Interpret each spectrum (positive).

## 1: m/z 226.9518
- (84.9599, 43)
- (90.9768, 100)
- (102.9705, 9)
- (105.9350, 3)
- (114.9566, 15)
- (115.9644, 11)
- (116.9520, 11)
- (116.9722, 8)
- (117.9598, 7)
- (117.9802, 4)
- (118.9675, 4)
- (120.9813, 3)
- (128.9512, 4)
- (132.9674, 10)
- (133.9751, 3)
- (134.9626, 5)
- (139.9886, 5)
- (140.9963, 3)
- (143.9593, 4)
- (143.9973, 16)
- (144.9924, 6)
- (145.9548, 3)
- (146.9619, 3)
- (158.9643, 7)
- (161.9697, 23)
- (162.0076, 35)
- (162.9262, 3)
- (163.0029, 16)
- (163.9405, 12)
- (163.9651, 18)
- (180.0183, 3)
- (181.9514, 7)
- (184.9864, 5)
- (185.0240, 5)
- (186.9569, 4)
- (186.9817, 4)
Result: Reads as inorganic or metal-containing ion. Estimated probability 0.80. Retention 218 s.

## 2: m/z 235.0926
- (56.0500, 22) "C3H6N+ loss of C5H9NO6"
- (57.0340, 4) "C3H5O+ loss of C5H10N2O5"
- (74.0603, 2)
- (85.0285, 3)
- (86.0602, 3)
- (88.0394, 3)
- (102.0551, 100) "C4H8NO2+ loss of C4H7NO4"
- (103.0584, 5)
- (113.9640, 2)
- (114.0553, 3)
- (132.0660, 29) "C5H10NO3+ loss of C3H5NO3"
- (143.0819, 3)
- (159.0653, 44) "C7H11O4+ loss of CH4N2O2"
- (160.0606, 38) "C6H10NO4+ loss of C2H5NO2"
- (161.0638, 3)
- (171.0766, 2)
- (172.9526, 2)
- (189.0875, 20) "C7H13N2O4+ loss of CH2O2"
- (217.0821, 13) "C8H13N2O5+ loss of H2O"
- (235.0926, 27) "precursor"
Result: [M+H]+ of C8H14N2O6; best candidate, uncertain: Ethylenediaminetriacetic acid, O=C(O)CNCCN(CC(=O)O)CC(=O)O. Estimated probability 0.54. Retention 45 s.
Ranked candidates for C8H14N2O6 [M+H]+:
  0.54 Ethylenediaminetriacetic acid, O=C(O)CNCCN(CC(=O)O)CC(=O)O
  0.46 not listed

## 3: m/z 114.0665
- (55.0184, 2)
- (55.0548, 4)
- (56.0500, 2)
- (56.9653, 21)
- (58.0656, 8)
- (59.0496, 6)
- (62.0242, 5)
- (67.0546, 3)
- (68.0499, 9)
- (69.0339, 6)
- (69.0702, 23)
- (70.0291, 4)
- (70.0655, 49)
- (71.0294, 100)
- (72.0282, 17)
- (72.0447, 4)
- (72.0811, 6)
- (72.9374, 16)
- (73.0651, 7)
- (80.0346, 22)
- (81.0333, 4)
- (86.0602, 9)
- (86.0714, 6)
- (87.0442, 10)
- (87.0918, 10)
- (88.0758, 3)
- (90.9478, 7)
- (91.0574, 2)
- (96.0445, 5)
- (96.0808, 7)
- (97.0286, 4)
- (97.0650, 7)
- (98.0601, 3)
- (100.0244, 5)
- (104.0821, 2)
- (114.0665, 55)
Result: Best ion formula, uncertain: C4H8N3O+. This ion alone may not settle the call. Some main peaks are unassigned, so the spectrum may be mixed. Retention 47 s.

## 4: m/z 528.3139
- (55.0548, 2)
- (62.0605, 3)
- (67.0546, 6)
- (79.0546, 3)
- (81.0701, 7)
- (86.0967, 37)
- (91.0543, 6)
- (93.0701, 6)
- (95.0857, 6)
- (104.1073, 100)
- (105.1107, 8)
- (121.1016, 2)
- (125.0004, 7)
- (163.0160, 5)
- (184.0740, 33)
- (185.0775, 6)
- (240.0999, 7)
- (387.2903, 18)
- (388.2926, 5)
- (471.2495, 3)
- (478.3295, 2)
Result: Low-mass fragments fit 104.1073 C5H14NO+, 95.0857 C7H11+, 93.0701 C7H9+, 91.0543 C7H7+, 86.0967 C5H12N+, 81.0701 C6H9+, 67.0546 C5H7+. Retention 307 s.

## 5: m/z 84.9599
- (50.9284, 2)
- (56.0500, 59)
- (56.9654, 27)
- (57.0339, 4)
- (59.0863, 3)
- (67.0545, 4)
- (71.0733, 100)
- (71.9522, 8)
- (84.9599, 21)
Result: Neutral losses: CO to 56.9654. Retention 14 s.

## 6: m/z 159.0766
- (55.9349, 4)
- (56.0500, 8) "C3H6N+ loss of C3H5NO3"
- (57.0340, 12) "C3H5O+ loss of C3H6N2O2"
- (58.0657, 13) "C3H8N+ loss of C3H3NO3"
- (70.0655, 6) "C4H8N+ loss of C2H3NO3"
- (72.0448, 46) "C3H6NO+ loss of C3H5NO2"
- (72.0811, 81) "C4H10N+ loss of C2HNO3"
- (74.0603, 4)
- (85.0762, 19) "C4H9N2+ loss of C2H2O3"
- (86.0602, 21) "C4H8NO+ loss of C2H3NO2"
- (87.0918, 4) "C4H11N2+ loss of C2O3"
- (88.0395, 5) "C3H6NO2+ loss of C3H5NO"
- (90.0551, 5) "C3H8NO2+ loss of C3H3NO"
- (90.9768, 36)
- (100.0395, 4)
- (100.0759, 4)
- (102.0552, 29) "C4H8NO2+ loss of C2H3NO"
- (113.0236, 14) "C5H5O3+ loss of CH6N2"
- (113.0712, 12) "C5H9N2O+ loss of CH2O2"
- (114.0554, 17) "C5H8NO2+ loss of CH3NO"
- (114.0917, 13)
- (116.0709, 15) "C5H10NO2+ loss of HNCO"
- (117.9599, 6)
- (118.0654, 13)
- (118.0864, 6)
- (128.9512, 4)
- (130.0505, 11) "C5H8NO3+ loss of CH3N"
- (131.0821, 86) "C5H11N2O2+ loss of CO"
- (132.0662, 10) "C5H10NO3+ loss of HCN"
- (132.0810, 4)
- (132.0855, 6)
- (138.0347, 6)
- (141.0188, 100)
- (141.0665, 4)
- (142.0221, 8)
- (159.0764, 10) "precursor"
Result: Best ion formula, uncertain: C6H11N2O3+. Estimated probability 0.69. Retention 208 s.
Ranked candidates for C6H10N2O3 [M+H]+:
  0.07 5-methyl-6-oxopiperazine-2-carboxylic acid, CC1NCC(C(=O)O)NC1=O
  0.06 CC(=N)C(=O)NC(C)C(=O)O (in silico)
  0.03 CC1NC(C(=O)O)CNC1=O (in silico)
  0.84 not listed

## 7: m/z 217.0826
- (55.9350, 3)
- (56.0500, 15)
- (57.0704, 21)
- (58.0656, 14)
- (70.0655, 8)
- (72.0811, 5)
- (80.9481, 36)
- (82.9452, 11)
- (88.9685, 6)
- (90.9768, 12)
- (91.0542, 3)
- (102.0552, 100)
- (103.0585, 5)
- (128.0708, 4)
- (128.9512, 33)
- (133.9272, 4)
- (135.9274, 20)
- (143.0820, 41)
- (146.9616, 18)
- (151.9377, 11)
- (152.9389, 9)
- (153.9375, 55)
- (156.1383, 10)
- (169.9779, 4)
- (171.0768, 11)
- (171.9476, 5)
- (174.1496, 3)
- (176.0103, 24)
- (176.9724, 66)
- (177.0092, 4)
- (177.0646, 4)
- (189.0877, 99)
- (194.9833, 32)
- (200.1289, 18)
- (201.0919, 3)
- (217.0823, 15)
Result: C8H13N2O5+; most likely C8H12N2O5 as [M+H]+. No structure assigned. Some main peaks are unassigned, so the spectrum may be mixed. Retention 247 s.

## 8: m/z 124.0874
- (56.0500, 1) "C3H6N+ loss of C3H4N2"
- (80.0498, 1) "C5H6N+ loss of CH4N2"
- (81.0701, 1)
- (83.0606, 5) "C4H7N2+ loss of C2H3N"
- (84.0446, 6)
- (84.0558, 2) "C3H6N3+ loss of C3H4"
- (84.0810, 1) "C5H10N+ loss of CN2"
- (96.0446, 2)
- (97.0762, 1) "C5H9N2+ loss of HCN"
- (107.0607, 3) "C6H7N2+ loss of NH3"
- (108.0447, 2)
- (112.0395, 1)
- (124.0875, 100) "precursor"
Result: The ion is C6H10N3+. Class: Diazines. Estimated probability 1.00. Retention 318 s.

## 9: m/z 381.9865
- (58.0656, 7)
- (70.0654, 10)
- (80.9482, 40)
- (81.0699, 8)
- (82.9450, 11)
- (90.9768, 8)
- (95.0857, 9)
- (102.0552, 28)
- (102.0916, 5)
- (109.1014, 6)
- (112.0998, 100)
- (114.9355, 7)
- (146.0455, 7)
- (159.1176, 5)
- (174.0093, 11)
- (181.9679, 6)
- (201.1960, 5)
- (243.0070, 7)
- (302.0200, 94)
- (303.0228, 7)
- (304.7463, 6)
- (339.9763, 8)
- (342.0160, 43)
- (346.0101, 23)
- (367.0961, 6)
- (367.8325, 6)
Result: Probably not a sample metabolite as such: iron adduct ion, FeC13H12NO9+. Estimated probability 0.66. Retention 213 s.

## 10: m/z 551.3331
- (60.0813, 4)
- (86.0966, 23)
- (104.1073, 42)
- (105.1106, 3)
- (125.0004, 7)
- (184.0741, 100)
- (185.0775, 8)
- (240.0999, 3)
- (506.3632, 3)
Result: Low-mass fragments fit 104.1073 C5H14NO+, 86.0966 C5H12N+. Retention 320 s.

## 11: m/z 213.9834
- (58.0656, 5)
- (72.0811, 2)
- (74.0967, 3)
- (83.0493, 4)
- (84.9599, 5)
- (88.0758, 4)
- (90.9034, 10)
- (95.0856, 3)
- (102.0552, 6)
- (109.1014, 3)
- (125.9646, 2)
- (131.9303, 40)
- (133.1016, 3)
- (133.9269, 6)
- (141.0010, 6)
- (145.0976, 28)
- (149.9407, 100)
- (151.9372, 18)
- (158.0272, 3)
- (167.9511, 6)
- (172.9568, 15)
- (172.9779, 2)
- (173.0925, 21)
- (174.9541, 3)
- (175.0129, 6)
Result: Reads as inorganic or metal-containing ion. Estimated probability 0.80. Retention 191 s.

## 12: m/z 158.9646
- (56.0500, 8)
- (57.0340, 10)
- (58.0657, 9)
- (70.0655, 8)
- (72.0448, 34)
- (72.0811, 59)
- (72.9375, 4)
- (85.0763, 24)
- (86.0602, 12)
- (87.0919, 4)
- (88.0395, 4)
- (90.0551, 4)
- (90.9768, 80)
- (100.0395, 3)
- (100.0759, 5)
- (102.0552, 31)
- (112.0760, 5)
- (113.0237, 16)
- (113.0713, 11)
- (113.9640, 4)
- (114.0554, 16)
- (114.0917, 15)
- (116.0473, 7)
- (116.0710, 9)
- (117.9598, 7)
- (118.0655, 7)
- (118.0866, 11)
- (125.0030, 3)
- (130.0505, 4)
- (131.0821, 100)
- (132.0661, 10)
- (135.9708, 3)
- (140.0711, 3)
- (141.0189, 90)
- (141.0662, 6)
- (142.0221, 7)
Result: Unknown. Retention 217 s.

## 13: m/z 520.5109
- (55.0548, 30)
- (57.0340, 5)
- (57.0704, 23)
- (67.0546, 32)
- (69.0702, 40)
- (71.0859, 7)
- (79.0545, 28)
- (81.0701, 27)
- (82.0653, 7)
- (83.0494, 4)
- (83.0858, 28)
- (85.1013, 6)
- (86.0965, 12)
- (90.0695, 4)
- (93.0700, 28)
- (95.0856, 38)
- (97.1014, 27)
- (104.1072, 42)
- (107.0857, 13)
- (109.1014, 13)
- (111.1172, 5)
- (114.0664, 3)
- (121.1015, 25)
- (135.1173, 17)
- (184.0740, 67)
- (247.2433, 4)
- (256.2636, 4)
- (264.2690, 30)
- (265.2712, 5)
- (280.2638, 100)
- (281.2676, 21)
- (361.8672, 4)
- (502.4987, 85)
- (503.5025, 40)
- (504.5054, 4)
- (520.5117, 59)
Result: Neutral losses: H2O to 502.4987. Low-mass fragments fit 135.1173 C10H15+, 121.1015 C9H13+, 111.1172 C8H15+, 109.1014 C8H13+, 107.0857 C8H11+, 104.1072 C5H14NO+, 97.1014 C7H13+, 95.0856 C7H11+, 93.0700 C7H9+, 86.0965 C5H12N+, 85.1013 C6H13+, 83.0858 C6H11+, 82.0653 C5H8N+, 81.0701 C6H9+, 79.0545 C6H7+, 71.0859 C5H11+, 69.0702 C5H9+, 67.0546 C5H7+, 57.0704 C4H9+, 55.0548 C4H7+. Retention 443 s.

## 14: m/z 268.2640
- (55.0548, 18) "C4H7+"
- (56.9654, 4)
- (57.0704, 31) "C4H9+"
- (60.0449, 29) "C2H6NO+"
- (67.0546, 10) "C5H7+"
- (69.0703, 44) "C5H9+ loss of C12H25NO"
- (71.0859, 23) "C5H11+ loss of C12H23NO"
- (81.0700, 12) "C6H9+ loss of C11H25NO"
- (83.0858, 50) "C6H11+ loss of C11H23NO"
- (84.0891, 4)
- (85.1015, 6) "C6H13+ loss of C11H21NO"
- (93.0700, 5) "C7H9+ loss of C10H25NO"
- (95.0857, 14) "C7H11+ loss of C10H23NO"
- (97.1014, 29) "C7H13+ loss of C10H21NO"
- (98.9756, 4)
- (107.0858, 26) "C8H11+ loss of C9H23NO"
- (111.1171, 15) "C8H15+ loss of C9H19NO"
- (119.0859, 5) "C9H11+ loss of C8H23NO"
- (123.1173, 4) "C9H15+ loss of C8H19NO"
- (125.1330, 5) "C9H17+ loss of C8H17NO"
- (128.9863, 6)
- (135.0810, 51)
- (136.0625, 23)
- (160.0467, 5)
- (169.0520, 34)
- (173.0126, 5)
- (178.0575, 14)
- (226.1807, 6)
- (226.2533, 34) "C15H32N+ loss of C2H2O"
- (227.0833, 17)
- (227.2570, 4)
- (228.2326, 15) "C14H30NO+ loss of C3H4"
- (236.0885, 20)
- (245.0942, 8)
- (251.2009, 10)
- (268.2638, 100) "precursor"
Result: Best ion formula, uncertain: C17H34NO+. This ion alone may not settle the call. Estimated probability 0.62. Retention 288 s.

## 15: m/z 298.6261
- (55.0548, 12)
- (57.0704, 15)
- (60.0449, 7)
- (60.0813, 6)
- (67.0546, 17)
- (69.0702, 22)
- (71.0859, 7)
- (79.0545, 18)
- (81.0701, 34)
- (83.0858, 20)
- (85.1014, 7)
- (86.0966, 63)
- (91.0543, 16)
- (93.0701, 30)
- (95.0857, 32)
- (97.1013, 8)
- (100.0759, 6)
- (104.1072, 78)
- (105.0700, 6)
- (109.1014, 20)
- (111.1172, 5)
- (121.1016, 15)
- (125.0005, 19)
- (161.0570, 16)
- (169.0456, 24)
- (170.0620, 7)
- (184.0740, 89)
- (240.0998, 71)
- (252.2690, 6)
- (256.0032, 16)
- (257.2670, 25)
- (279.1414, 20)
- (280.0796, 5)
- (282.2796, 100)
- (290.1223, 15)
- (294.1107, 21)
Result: Low-mass fragments fit 97.1013 C7H13+, 95.0857 C7H11+, 93.0701 C7H9+, 91.0543 C7H7+, 86.0966 C5H12N+, 85.1014 C6H13+, 83.0858 C6H11+, 81.0701 C6H9+, 79.0545 C6H7+, 71.0859 C5H11+, 69.0702 C5H9+, 67.0546 C5H7+, 60.0813 C3H10N+, 60.0449 C2H6NO+, 57.0704 C4H9+, 55.0548 C4H7+. Retention 294 s.

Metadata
Organism or sample type: Mus musculus
Mass spectrometer: Q Exactive
Preparation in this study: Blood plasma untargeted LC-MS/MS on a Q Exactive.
This injection: material: blood plasma; time: 10 weeks
Study: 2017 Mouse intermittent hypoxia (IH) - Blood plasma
Keywords: intermittent hypoxia, Blood plasma
Repository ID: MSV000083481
